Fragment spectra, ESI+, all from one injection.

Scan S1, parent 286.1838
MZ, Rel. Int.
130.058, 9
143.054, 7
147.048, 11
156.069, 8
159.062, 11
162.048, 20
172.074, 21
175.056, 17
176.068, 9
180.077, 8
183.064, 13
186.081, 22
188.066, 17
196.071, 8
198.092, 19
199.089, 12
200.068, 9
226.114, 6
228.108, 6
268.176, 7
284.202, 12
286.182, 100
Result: Ion formula probably C18H24NO2+. This scan alone may not settle the call. RT = 239 s

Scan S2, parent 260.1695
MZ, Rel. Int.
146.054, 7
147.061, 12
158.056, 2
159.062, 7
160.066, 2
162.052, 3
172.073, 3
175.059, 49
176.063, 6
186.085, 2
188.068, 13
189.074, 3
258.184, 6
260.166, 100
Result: Probably not a sample metabolite as such: calcium adduct ion, CaC15H26N+. This scan alone may not settle the call. Confidence 0.79. RT = 243 s

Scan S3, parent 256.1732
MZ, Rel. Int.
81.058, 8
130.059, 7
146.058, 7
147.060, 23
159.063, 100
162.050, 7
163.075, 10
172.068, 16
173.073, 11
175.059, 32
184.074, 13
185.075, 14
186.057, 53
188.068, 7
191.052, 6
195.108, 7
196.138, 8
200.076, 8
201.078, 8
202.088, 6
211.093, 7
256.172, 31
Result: Ion formula probably C17H22NO+. This scan alone may not settle the call. Some main peaks are unassigned, so the spectrum may be mixed. RT = 243 s

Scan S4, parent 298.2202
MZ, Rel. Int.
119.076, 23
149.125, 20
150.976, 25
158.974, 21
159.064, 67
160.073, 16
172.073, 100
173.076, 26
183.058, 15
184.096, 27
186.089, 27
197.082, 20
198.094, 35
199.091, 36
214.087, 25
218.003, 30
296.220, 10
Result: Ion formula probably C20H28NO+. This scan alone may not settle the call. RT = 249 s

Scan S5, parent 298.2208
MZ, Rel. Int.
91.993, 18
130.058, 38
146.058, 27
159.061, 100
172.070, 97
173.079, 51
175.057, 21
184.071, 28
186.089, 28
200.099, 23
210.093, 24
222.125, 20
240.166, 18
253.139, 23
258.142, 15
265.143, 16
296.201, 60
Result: Ion formula probably C20H28NO+. RT = 251 s

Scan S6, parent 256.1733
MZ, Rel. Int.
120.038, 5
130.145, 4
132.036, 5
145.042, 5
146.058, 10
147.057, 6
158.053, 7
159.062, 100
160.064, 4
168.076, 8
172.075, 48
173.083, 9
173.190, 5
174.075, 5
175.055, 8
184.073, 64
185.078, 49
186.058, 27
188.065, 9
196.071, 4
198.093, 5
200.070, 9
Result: Probably not a sample metabolite as such: calcium adduct ion, CaC13H28O2+. This scan alone may not settle the call. Confidence 0.87. RT = 253 s

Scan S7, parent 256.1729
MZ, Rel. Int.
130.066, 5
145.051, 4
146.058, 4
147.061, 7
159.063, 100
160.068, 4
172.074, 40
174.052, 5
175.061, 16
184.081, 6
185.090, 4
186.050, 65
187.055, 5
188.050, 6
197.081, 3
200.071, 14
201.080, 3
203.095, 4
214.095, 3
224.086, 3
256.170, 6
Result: Probably not a sample metabolite as such: calcium adduct ion, CaC13H28O2+. Confidence 0.89. RT = 255 s

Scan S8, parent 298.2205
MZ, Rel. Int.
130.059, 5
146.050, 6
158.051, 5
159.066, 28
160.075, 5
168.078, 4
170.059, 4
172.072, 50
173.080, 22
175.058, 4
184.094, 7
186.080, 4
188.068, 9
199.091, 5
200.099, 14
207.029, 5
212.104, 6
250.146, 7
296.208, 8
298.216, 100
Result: Ion formula probably C20H28NO+. This scan alone may not settle the call. Some main peaks are unassigned, so the spectrum may be mixed. RT = 260 s

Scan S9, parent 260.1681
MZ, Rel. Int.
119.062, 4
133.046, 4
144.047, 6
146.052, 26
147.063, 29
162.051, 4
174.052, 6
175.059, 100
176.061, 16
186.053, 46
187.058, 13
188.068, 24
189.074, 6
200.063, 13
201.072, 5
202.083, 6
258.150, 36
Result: Probably not a sample metabolite as such: calcium adduct ion, CaC15H26N+. Confidence 0.56. RT = 261 s

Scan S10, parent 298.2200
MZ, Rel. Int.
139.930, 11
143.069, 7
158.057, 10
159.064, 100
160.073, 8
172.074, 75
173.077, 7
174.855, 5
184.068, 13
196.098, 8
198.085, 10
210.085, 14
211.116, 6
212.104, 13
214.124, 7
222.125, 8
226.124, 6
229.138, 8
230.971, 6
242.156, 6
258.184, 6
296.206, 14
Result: Likely formula C20H27NO ([M+H]+, ion C20H28NO+). RT = 262 s

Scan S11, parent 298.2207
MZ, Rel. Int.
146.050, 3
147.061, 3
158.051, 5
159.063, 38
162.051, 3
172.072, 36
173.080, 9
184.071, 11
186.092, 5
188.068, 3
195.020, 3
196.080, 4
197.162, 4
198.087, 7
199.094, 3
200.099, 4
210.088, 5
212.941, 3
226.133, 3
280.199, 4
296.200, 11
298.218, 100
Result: Likely formula C20H27NO ([M+H]+, ion C20H28NO+). RT = 264 s

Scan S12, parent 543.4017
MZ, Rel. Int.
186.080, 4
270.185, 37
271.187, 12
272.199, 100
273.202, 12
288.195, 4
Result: Ion formula probably C36H51N2O2+. Confidence 0.82. RT = 268 s.
Peak formulas, by exact mass: 270.185: C18H24NO+; 272.199: C18H26NO+
Chance of each structure for C18H25NO [2M+H]+: 30% 2-Nonylquinolin-4(1h)-One, CCCCCCCCCc1cc(=O)c2ccccc2[nH]1; 70% not listed

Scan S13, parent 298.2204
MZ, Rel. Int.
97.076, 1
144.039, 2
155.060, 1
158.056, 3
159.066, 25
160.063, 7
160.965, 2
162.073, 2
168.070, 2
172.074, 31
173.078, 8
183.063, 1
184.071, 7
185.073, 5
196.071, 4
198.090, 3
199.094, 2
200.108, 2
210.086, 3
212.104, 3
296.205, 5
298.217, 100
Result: Ion formula probably C20H28NO+. This scan alone may not settle the call. RT = 270 s

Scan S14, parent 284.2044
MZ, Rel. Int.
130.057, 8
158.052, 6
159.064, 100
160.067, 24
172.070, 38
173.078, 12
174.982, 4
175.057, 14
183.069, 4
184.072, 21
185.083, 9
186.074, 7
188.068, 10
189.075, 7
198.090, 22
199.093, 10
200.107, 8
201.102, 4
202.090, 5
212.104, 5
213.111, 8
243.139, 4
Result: Ion formula probably C19H26NO+. This scan alone may not settle the call. RT = 270 s

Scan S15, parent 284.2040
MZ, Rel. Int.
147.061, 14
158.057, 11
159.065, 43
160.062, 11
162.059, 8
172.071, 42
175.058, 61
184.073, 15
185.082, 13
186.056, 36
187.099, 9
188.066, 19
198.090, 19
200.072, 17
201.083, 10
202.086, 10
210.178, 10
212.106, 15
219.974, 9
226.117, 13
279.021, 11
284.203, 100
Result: Ion formula probably C19H26NO+. This scan alone may not settle the call. Some main peaks are unassigned, so the spectrum may be mixed. RT = 272 s

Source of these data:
Source: Pseudomonas aeruginosa
MS platform: microTOF LC
Genotype: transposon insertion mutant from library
Extract: ethyl acetate/methanol
Strain: PA14
Data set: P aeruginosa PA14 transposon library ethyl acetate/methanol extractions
